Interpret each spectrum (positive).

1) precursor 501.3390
501.339 100 C25H50NaO8+ precursor
333.151 2 C13H26NaO8+
215.143 1 C15H19O+
474.243 1
What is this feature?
Likely formula C25H50O8 ([M+Na]+, ion C25H50NaO8+). This ion alone may not settle the call. Estimated probability 0.86. Retention time: 20.2 min.

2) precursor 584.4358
117.054 100 C5H9O3+
89.059 27 C4H9O2+
133.086 20 C6H13O3+
161.081 7 C7H13O4+
59.049 6 C3H7O+
118.058 4
87.044 3
177.112 2
131.070 2
71.085 2
115.086 2
107.070 2
85.101 1
134.089 1
Annotation?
Tentatively CCCCCCCCCCCCOCCOCCOCCOCCOCCOCCOCCOCC(=O)OC or a related isomer (C29H58O10, [M+NH4]+). Class: Carboxylic acids and derivatives. Estimated probability 0.62. Retention time: 20.0 min.
Possible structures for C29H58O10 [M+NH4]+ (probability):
- 0.62 CCCCCCCCCCCCOCCOCCOCCOCCOCCOCCOCCOCC(=O)OC
- 0.38 other

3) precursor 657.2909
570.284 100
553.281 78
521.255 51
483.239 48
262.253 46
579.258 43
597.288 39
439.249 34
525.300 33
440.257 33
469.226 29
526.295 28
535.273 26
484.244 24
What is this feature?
No confident match or formula. Retention time: 19.8 min.

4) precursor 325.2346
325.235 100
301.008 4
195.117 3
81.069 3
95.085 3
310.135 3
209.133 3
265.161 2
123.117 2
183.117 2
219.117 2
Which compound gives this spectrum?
Tentative composition C17H34NaO4+. A better scan would help confirm this. Retention time: 20.5 min.

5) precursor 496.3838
117.054 100 C5H9O3+
89.059 22 C4H9O2+
133.086 15 C6H13O3+
161.081 6 C7H13O4+
59.049 5 C3H7O+
118.058 4
177.112 3
131.070 3
85.101 2
87.044 2
71.085 2
103.039 2
57.070 1
107.070 1
What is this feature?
Likely CCCCCCCCCCCCOCCOCCOCCOCCOCCOCC(=O)OC or a close isomer (C25H50O8, [M+NH4]+). Estimated probability 0.73. Retention time: 20.1 min.
Possible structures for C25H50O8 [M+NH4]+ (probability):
- 0.73 CCCCCCCCCCCCOCCOCCOCCOCCOCCOCC(=O)OC
- 0.27 other

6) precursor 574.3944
117.055 100 C5H9O3+
247.206 23 C17H27O+
291.232 11 C19H31O2+
121.065 10 C8H9O+
71.085 10 C5H11+
59.049 8 C3H7O+
85.101 7 C6H13+
118.058 7
248.209 6
147.080 6 C10H11O+
87.044 5 C4H7O2+
161.081 5 C7H13O4+
165.091 4 C10H13O2+
292.235 4
What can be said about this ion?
Tentatively CCCCCCCCCc1ccc(OCCOCCOCCOCCOCCOCCOCC(=O)OC)cc1 or a related isomer (C30H52O9, [M+NH4]+). Estimated probability 0.53. Retention time: 20.2 min.
Possible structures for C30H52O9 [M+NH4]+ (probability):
- 0.41 CCCCCCCCCc1ccc(OCCOCCOCCOCCOCCOCCOCC(=O)OC)cc1
- 0.19 CCCCCCCCCc1ccc(OCCOCCOCCOCCOCCOCCOCCC(=O)O)cc1
- 0.40 other

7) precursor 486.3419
117.054 100 C5H9O3+
247.205 18 C17H27O+
121.065 16 C8H9O+
71.085 12 C5H11+
85.101 9 C6H13+
59.049 9 C3H7O+
165.091 7 C10H13O2+
291.232 7 C19H31O2+
147.080 5 C10H11O+
135.080 5 C9H11O+
118.058 4
161.080 3
248.209 3
87.044 3
Which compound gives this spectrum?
Tentatively CCCCCCCCCc1ccc(OCCOCCOCCOCCOCC(=O)OC)cc1 or a related isomer (C26H44O7, [M+NH4]+). Estimated probability 0.52. Retention time: 20.3 min.
Possible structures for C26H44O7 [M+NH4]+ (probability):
- 0.27 CCCCCCCCCc1ccc(OCCOCCOCCOCCOCC(=O)OC)cc1
- 0.73 other

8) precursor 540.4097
117.054 100 C5H9O3+
89.059 25 C4H9O2+
133.086 20 C6H13O3+
161.081 6 C7H13O4+
59.049 6 C3H7O+
118.058 4
87.044 3
177.112 3
71.085 2
85.101 2
131.070 2
107.070 2
103.039 1
57.070 1
Best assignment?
Likely CCCCCCCCCCCCOCCOCCOCCOCCOCCOCCOCC(=O)OC or a close isomer (C27H54O9, [M+NH4]+). Class: Carboxylic acids and derivatives. Estimated probability 0.76. Retention time: 20.0 min.
Possible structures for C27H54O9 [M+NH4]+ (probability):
- 0.76 CCCCCCCCCCCCOCCOCCOCCOCCOCCOCCOCC(=O)OC
- 0.24 other

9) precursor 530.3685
117.055 100 C5H9O3+
247.206 21 C17H27O+
121.065 13 C8H9O+
71.085 11 C5H11+
291.232 11 C19H31O2+
59.049 9 C3H7O+
85.101 8 C6H13+
165.091 7 C10H13O2+
118.058 5
161.081 5 C7H13O4+
147.081 5 C10H11O+
87.044 5 C4H7O2+
248.209 4
135.080 3
What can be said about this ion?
Tentatively CCCCCCCCCc1ccc(OCCOCCOCCOCCOCCOCC(=O)OC)cc1 or a related isomer (C28H48O8, [M+NH4]+). Estimated probability 0.51. Retention time: 20.3 min.
Possible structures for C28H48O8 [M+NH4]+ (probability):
- 0.27 CCCCCCCCCc1ccc(OCCOCCOCCOCCOCCOCC(=O)OC)cc1
- 0.09 CCCCCCC(C)(C)c1ccc(OCCOCCOCCOCCOCCOCC(=O)OC)cc1 (in silico)
- 0.64 other

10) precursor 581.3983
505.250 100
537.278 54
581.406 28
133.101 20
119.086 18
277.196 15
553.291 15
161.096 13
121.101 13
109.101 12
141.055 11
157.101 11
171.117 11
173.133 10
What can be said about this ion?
Tentative composition C40H53O3+. This ion alone may not settle the call. Much of the strong signal is not assigned to this ion. Retention time: 20.0 min.

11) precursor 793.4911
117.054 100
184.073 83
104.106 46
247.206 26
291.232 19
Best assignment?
Small ions: 117.054 C5H9O3+, 104.106 C5H14NO+. Retention time: 20.0 min.

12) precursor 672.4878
117.054 100 C5H9O3+
89.059 29 C4H9O2+
133.086 19 C6H13O3+
59.049 9 C3H7O+
161.081 8 C7H13O4+
184.074 4
87.044 4 C4H7O2+
585.284 3
522.237 3
484.217 3
177.112 3
Best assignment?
Tentatively CCCCCCCCCCCCOCCOCCOCCOCCOCCOCCOCCOCCOCCOCC(=O)OC or a related isomer (C33H66O12, [M+NH4]+). Class: Carboxylic acids and derivatives. Estimated probability 0.69. Retention time: 19.9 min.
Possible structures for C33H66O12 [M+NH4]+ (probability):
- 0.69 CCCCCCCCCCCCOCCOCCOCCOCCOCCOCCOCCOCCOCCOCC(=O)OC
- 0.31 other

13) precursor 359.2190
359.220 100 C20H32NaO4+ precursor
233.079 4 C11H14NaO4+
185.094 1 C11H14NaO+
What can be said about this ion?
Likely formula C20H32O4 ([M+Na]+, ion C20H32NaO4+). Estimated probability 0.88. Retention time: 20.5 min.

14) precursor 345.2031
345.204 100 C19H30NaO4+ precursor
233.078 2 C11H14NaO4+
203.107 1 C13H15O2+
343.112 1
What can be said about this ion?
Tentative composition C19H30NaO4+. Estimated probability 0.88. Retention time: 20.0 min.

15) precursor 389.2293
389.229 100 C21H34NaO5+ precursor
277.104 5 C13H18NaO5+
276.097 1 C13H17NaO5+•
278.109 1
What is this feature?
Tentative composition C21H34NaO5+. Estimated probability 0.53. Retention time: 19.9 min.

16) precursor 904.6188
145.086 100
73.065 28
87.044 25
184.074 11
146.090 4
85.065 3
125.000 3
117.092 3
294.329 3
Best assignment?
Small ions: 145.086 C7H13O3+, 87.044 C4H7O2+, 73.065 C4H9O+. Retention time: 20.6 min.

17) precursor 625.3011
552.272 100
581.331 71
553.293 55
465.228 52 C29H29N4O2+
582.335 44
508.283 31
466.232 31 C26H32N3O5+
421.239 20 C28H29N4+
579.315 19
551.282 18
509.286 17
565.281 15 C34H37N4O4+ (C2H4O2 lost)
580.319 12
554.296 12
What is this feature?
Likely formula C36H40N4O6 ([M+H]+, ion C36H41N4O6+). Class: Tetrapyrroles and derivatives. Estimated probability 0.79. Retention time: 20.1 min.
Possible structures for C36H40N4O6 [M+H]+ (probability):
- 0.08 C=CC1=C(C)C2=NC1=CC1=NC(=CC3=C(C)C(=C(O)O)C(=N3)C(CC(=O)OCC)=C3NC(=C2)C(C)C3CCC(=O)O)C(CC)=C1C
- 0.06 CCC1=C(C)C2=CC3=C(C=CO)C(C)(O)C(=CC4=NC(=CC5=NC(=CC1=N2)C(C)=C5CCC(=O)OC)C(CCC(=O)OC)=C4C)N3
- 0.86 other

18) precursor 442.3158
117.054 100 C5H9O3+
121.065 14 C8H9O+
71.085 13 C5H11+
247.205 11 C17H27O+
85.101 11 C6H13+
165.091 9 C10H13O2+
59.049 8 C3H7O+
87.044 7 C4H7O2+
291.232 5 C19H31O2+
118.058 4
135.080 4 C9H11O+
57.070 3
147.080 3
153.091 2
What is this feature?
Tentatively CCCCCCCCCc1ccc(OCCOCCOCCOCC(=O)OC)cc1 or a related isomer (C24H40O6, [M+NH4]+). Class: Phenol ethers. Estimated probability 0.52. Retention time: 20.4 min.
Possible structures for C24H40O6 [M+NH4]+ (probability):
- 0.43 CCCCCCCCCc1ccc(OCCOCCOCCOCC(=O)OC)cc1
- 0.04 CCCCCCC(C)(C)c1ccc(OCCOCCOCCOCC(=O)OC)cc1 (in silico)
- 0.53 other

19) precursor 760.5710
104.107 100 C5H14NO+
486.379 51 C27H52NO6+
192.123 49 C8H18NO4+
313.272 31
95.085 30 C7H11+
487.382 30
504.330 24 C29H46NO6+
232.155 21 C11H22NO4+
132.101 20 C6H14NO2+
160.097 19 C7H14NO3+
105.069 16 C8H9+
93.069 16 C7H9+
72.081 16 C4H10N+
119.085 15 C9H11+
What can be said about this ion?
Likely formula C45H77NO8 ([M+H]+, ion C45H78NO8+). Class: Glycerolipids. Estimated probability 0.73. Retention time: 20.6 min.

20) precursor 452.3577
117.055 100 C5H9O3+
133.086 17 C6H13O3+
89.060 16 C4H9O2+
59.049 4 C3H7O+
161.081 4 C7H13O4+
118.058 4
131.070 4
121.086 4
85.101 3
87.044 3
71.085 2
207.123 2
103.039 2
267.144 2
Best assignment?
Tentatively CCCCCCCCCCCCOCCOCCOCCOCCOCC(=O)OC or a related isomer (C23H46O7, [M+NH4]+). Class: Carboxylic acids and derivatives. Estimated probability 0.62. Retention time: 20.2 min.
Possible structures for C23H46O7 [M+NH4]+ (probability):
- 0.62 CCCCCCCCCCCCOCCOCCOCCOCCOCC(=O)OC
- 0.04 CCCCCCCCCCCCOCCOCCOCCOCCOCCC(=O)O
- 0.34 other

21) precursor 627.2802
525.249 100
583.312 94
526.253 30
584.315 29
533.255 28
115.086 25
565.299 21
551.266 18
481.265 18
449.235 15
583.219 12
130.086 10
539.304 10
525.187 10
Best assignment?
Ion formula C35H39N4O7+; adduct and structure open. A better scan would help confirm this. Retention time: 19.8 min.

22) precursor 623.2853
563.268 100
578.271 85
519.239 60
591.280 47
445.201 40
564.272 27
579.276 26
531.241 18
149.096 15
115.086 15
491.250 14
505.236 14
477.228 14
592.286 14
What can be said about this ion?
Tentative composition C36H39N4O6+. Retention time: 20.5 min.

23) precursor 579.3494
493.242 100 C24H38NaO9+ (C6H14 lost)
199.058 40 C7H12NaO5+
155.032 30 C5H8NaO4+
115.087 25
227.090 21 C9H16NaO5+
315.140 21
494.257 18
216.060 16
184.074 14 C9H12O4+•
453.217 14
503.255 13
199.094 13 C8H16NaO4+
133.101 12 C10H13+
287.145 11 C12H24NaO6+
Identity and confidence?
Tentatively CCCCCCCCCc1ccc(OCCOCCOCCOCCOCCOCCOCCC(=O)O)cc1 (C30H52O9, [M+Na]+). This ion alone may not settle the call. Estimated probability 0.55. Retention time: 20.2 min.

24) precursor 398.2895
117.055 100 C5H9O3+
71.085 18 C5H11+
85.101 15 C6H13+
149.096 15 C10H13O+
133.065 10 C9H9O+
121.065 9 C8H9O+
177.091 7 C11H13O2+
59.049 7 C3H7O+
135.080 5 C9H11O+
118.058 5
57.070 4 C4H9+
247.206 4 C17H27O+
149.060 3
255.122 2
Identity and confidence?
Tentatively methyl 2-[2-[2-(4-nonylphenoxy)ethoxy]ethoxy]acetate, CCCCCCCCCc1ccc(OCCOCCOCC(=O)OC)cc1 or a related isomer (C22H36O5, [M+NH4]+). Estimated probability 0.50. Retention time: 20.4 min.

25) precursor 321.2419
321.243 100 C20H33O3+ precursor
83.085 19 C6H11+
289.142 9
262.155 8
219.138 7 C14H19O2+
251.164 6 C15H23O3+ (C5H10 lost)
261.147 6
303.233 5
233.153 5 C15H21O2+ (C5H12O lost)
175.147 5 C13H19+
201.163 4 C15H21+
109.101 4 C8H13+
107.085 4 C8H11+
161.133 4 C12H17+
Which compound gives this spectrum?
Likely formula C20H32O3 ([M+H]+, ion C20H33O3+). Estimated probability 0.73. Retention time: 19.9 min.

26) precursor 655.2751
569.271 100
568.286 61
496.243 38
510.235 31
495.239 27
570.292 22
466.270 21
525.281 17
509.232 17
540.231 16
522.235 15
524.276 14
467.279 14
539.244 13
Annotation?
Tentative composition C36H39N4O8+. A better scan would help confirm this. Retention time: 19.9 min.

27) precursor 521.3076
155.031 100 C5H8NaO4+
199.058 77 C7H12NaO5+
183.063 57 C7H12NaO4+
271.115 57 C11H20NaO6+
409.183 49 C19H30NaO8+
155.068 31 C6H12NaO3+
111.005 29 C3H4NaO3+
260.086 29
What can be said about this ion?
Tentative composition C27H46NaO8+. A better scan would help confirm this. Estimated probability 0.75. Retention time: 19.7 min.

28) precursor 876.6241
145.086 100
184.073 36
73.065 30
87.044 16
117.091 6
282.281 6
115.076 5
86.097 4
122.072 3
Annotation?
Small ions: 145.086 C7H13O3+, 87.044 C4H7O2+, 73.065 C4H9O+. Retention time: 19.9 min.

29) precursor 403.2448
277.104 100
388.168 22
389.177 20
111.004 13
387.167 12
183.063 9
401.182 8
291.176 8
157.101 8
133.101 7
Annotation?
Small ions: 157.101 C12H13+, 133.101 C10H13+. Retention time: 20.6 min.

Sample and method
Source given for the study: environmental samples
Instrument: Q Exactive
Preparation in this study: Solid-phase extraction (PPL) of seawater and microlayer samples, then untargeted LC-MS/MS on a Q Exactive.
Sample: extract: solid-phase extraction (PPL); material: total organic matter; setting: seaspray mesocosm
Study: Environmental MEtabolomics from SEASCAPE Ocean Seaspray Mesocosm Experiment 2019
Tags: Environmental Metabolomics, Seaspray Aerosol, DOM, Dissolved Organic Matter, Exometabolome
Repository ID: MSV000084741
